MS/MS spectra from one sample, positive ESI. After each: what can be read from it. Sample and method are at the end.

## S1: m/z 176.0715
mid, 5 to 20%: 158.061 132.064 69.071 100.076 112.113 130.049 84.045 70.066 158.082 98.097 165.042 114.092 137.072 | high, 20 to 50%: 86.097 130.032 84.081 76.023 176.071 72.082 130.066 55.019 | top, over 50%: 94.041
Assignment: Neutral losses: H2O to 158.061, CH2O2 to 130.066. Small ions: 130.066 C9H8N+, 114.092 C6H12NO+, 100.076 C5H10NO+, 98.097 C6H12N+, 70.066 C4H8N+. Often a marker: 130.066 (indole methylene); isomers are possible. RT = 246 s

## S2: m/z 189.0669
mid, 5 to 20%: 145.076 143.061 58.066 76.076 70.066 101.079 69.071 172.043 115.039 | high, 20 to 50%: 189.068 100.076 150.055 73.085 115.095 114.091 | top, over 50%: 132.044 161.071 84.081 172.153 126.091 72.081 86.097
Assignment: Small ions: 143.061 C9H7N2+, 126.091 C7H12NO+, 114.091 C6H12NO+, 69.071 C5H9+. RT = 246 s

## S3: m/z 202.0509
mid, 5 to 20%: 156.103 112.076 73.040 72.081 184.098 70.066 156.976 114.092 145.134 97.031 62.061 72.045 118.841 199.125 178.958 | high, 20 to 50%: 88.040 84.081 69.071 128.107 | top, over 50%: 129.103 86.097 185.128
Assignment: Small ions: 73.040 C2H5N2O+, 62.061 C2H8NO+. RT = 246 s

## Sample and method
Species: Caenorhabditis elegans
Acquired on: Q Exactive HF
Material: spent medium (exo-metabolome)
Genotype: wild type (N2)
Method: MS2 acquisition: prm
Title: Modular metabolite assembly in C. elegans depends on carboxylesterases and formation of lysosome-related organelles
MassIVE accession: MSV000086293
